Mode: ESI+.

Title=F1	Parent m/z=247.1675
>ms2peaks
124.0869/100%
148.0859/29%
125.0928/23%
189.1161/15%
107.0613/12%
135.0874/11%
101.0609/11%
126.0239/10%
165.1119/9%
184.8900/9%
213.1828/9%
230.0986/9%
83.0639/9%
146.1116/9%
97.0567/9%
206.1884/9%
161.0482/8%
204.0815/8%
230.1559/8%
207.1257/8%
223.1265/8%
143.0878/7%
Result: Best ion formula, uncertain: C12H19N6+. A better scan would help confirm this. Observed at 587 s.

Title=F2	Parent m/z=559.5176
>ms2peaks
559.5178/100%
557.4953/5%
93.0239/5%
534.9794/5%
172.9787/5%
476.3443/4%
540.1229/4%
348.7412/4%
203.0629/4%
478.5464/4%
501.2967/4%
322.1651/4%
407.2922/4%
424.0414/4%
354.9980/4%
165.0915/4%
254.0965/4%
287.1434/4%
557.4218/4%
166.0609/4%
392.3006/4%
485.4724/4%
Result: Best ion formula, uncertain: C34H68N2NaO2+. This ion alone may not settle the call. Observed at 770 s.

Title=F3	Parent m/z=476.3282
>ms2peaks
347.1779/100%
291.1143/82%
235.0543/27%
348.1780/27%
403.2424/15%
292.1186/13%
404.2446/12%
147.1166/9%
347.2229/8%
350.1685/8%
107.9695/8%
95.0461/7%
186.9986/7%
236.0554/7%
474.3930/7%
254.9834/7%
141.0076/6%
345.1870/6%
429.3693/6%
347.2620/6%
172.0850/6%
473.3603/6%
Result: Tentatively bis(2,4-ditert-butylphenyl) hydrogen phosphite, CC(C)(C)c1ccc(OP(O)Oc2ccc(C(C)(C)C)cc2C(C)(C)C)c(C(C)(C)C)c1 (C28H43O3P, [M+NH4]+). Likely class: Benzene and substituted derivatives. Observed at 572 s.
Candidates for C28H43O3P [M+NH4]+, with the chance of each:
- bis(2,4-ditert-butylphenyl) hydrogen phosphite, CC(C)(C)c1ccc(OP(O)Oc2ccc(C(C)(C)C)cc2C(C)(C)C)c(C(C)(C)C)c1, p=53%
- other, p=47%

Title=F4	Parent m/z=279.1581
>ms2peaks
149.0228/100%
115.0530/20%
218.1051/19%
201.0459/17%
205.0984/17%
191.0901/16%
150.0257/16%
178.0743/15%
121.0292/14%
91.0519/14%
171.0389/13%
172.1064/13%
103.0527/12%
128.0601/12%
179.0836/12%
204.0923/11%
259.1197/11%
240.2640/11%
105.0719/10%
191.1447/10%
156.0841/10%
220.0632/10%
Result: Best ion formula, uncertain: C16H23O4+. Much of the strong signal is not assigned to this ion. Observed at 611 s.

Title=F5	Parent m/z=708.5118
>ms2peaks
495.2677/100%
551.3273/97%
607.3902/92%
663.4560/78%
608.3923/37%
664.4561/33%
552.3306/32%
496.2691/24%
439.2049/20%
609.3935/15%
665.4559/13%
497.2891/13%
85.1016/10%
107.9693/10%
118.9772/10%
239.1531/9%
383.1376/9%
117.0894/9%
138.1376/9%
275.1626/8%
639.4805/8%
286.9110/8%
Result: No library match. Formula: undetermined. Mass differences fit C2H7N to 663.4560. Low-mass fragments fit 85.1016 C6H13+. Observed at 688 s.

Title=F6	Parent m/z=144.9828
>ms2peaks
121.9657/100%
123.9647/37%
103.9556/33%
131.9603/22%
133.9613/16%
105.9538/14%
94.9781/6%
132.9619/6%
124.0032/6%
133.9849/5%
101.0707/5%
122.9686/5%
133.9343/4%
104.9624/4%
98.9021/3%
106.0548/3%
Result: Reads as inorganic or metal-containing ion. Observed at 840 s.

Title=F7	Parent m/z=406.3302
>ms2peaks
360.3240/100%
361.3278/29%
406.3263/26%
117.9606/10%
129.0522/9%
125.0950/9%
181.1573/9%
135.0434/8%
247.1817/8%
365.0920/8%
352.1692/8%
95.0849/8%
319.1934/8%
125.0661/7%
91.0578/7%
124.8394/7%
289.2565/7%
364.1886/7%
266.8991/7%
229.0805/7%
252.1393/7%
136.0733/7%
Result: Best ion formula, uncertain: C25H44NO3+. A better scan would help confirm this. Observed at 527 s.
Candidates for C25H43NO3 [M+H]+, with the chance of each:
- Minaxolone, CCOC1CC2(C)C(CCC3C4CCC(C(C)=O)C4(C)CC(N(C)C)C32)CC1O, p=8%
- 2-amino-3-(4-hexadecoxyphenyl)propanoic acid, CCCCCCCCCCCCCCCCOc1ccc(CC(N)C(=O)O)cc1, p=7%
- other, p=85%

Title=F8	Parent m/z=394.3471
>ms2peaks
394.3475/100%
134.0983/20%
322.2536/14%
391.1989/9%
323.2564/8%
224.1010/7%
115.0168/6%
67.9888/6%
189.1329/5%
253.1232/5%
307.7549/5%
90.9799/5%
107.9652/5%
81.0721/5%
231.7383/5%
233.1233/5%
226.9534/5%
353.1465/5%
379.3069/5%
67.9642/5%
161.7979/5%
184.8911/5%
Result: Fragment formulas: 322.2536 C23H32N+, 134.0983 C9H12N+. Likely DODPA, CC(C)(C)CC(C)(C)c1ccc(Nc2ccc(C(C)(C)CC(C)(C)C)cc2)cc1 (C28H43N, [M+H]+). Observed at 606 s.

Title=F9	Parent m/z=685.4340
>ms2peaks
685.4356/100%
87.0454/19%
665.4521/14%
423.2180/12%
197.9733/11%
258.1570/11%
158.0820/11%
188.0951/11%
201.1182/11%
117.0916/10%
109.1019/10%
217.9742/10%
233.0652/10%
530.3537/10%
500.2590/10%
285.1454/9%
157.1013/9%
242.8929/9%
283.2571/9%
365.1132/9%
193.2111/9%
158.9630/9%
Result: Best ion formula, uncertain: C42H63NaO4P+. This ion alone may not settle the call. Observed at 693 s.

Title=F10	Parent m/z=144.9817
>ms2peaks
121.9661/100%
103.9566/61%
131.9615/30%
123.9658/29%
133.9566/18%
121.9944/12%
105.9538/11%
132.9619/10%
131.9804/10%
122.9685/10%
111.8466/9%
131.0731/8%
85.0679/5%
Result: Reads as inorganic or metal-containing ion. Observed at 784 s.

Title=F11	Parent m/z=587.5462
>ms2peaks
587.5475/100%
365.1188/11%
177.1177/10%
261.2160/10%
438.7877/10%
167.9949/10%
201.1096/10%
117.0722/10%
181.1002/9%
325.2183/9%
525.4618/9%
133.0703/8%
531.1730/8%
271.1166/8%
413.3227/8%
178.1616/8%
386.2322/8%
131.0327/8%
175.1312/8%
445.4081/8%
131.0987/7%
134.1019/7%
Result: Composition C36H72N2NaO2+; not identified further. This ion alone may not settle the call. Observed at 620 s.

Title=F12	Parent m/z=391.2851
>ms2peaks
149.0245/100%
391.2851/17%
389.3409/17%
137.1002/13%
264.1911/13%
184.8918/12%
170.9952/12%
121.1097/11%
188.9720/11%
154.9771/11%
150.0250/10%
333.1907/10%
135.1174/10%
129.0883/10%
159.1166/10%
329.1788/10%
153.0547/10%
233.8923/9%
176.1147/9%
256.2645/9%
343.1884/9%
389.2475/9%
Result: Best ion formula, uncertain: C24H39O4+. Observed at 568 s.

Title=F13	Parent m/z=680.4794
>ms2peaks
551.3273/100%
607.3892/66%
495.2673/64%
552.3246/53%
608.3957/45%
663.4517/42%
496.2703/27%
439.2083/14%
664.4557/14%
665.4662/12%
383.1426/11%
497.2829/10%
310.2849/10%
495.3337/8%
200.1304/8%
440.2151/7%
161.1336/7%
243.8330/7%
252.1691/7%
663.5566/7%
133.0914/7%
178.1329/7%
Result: Fragments: 663.4517 C42H64O4P+, 607.3892 C38H56O4P+, 552.3246 C33H47NO4P+, 551.3273 C34H48O4P+, 495.2673 C30H40O4P+, 439.2083 C26H32O4P+. Best ion formula, uncertain: C42H67NO4P+. Likely class: Organic phosphoric acids and derivatives. Observed at 689 s.

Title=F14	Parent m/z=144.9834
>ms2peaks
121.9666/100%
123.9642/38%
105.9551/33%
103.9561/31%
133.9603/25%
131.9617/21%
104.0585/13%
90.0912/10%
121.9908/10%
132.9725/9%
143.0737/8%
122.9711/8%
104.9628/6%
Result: Reads as inorganic or metal-containing ion. Observed at 752 s.

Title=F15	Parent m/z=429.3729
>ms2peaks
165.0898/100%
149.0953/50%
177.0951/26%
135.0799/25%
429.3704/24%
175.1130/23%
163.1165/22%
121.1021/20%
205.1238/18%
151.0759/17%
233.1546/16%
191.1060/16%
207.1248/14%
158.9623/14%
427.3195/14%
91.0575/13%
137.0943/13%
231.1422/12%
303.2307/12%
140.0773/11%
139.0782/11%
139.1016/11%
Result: Peaks explained: 165.0898 C10H13O2+, 149.0953 C10H13O+, 135.0799 C9H11O+. Best ion formula, uncertain: C29H49O2+. Observed at 622 s.

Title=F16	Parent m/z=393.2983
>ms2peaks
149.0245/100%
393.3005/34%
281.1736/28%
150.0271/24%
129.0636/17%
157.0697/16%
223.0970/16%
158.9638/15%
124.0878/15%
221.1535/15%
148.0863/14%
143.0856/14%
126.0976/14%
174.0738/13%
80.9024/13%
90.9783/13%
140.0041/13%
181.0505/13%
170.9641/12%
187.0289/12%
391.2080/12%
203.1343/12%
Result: Best ion formula, uncertain: C22H42NaO4+. This spectrum alone may not be enough to confirm it. Much of the strong signal is not assigned to this ion. Observed at 564 s.

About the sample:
Source: Homo sapiens
Instrument: maXis
Method: RPLC positive mode, maXis impact HD
Material: breast milk
Title: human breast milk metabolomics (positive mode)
